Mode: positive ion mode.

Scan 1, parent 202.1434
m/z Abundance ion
202.143 28 C10H20NO3+ precursor
158.117 36 C8H16NO2+ (C2H4O lost)
156.975 13
156.138 36 C9H18NO+ (CH2O2 lost)
156.084 100
138.986 11
137.987 11
132.970 10
130.954 7
123.999 6
105.001 40
102.055 68 C4H8NO2+ (C6H12O lost)
98.097 97 C6H12N+ (C4H8O3 lost)
95.085 7 C7H11+ (C3H9NO3 lost)
91.916 7
88.921 7
86.990 44
74.060 6 C3H8NO+ (C7H12O2 lost)
58.996 33
56.050 32 C3H6N+ (C7H14O3 lost)
What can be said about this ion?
Ion formula C10H20NO3+; adduct and structure open. tR 2.8 min.

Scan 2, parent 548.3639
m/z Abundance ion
503.306 7 C22H47O12+ (C2H7N lost)
459.275 4
177.112 21 C8H17O4+
175.108 5
156.077 5
133.086 85 C6H13O3+
129.102 7
118.086 16 C5H12NO2+
112.903 3
110.072 5
89.060 100 C4H9O2+
87.044 5 C4H7O2+
86.096 7 C5H12N+
84.081 5 C5H10N+
84.044 5 C4H6NO+
74.060 3
72.081 26 C4H10N+
What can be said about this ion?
Best ion formula, uncertain: C24H54NO12+. tR 2.9 min.

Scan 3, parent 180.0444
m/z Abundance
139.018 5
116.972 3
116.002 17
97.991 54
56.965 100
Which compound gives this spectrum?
Reads as calcium adduct ion (CaC6H10N3O+). tR 2.9 min.

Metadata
Organism: Mus musculus
MS platform: Q Exactive
Study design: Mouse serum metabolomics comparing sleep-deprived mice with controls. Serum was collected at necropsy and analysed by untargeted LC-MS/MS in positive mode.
Strain: C57BL/6N
Method: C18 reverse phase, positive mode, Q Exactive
Material: serum
Treatment: sleep deprivation
Extract: methanol-water (4:1)
Title: ONR Primary - plasma
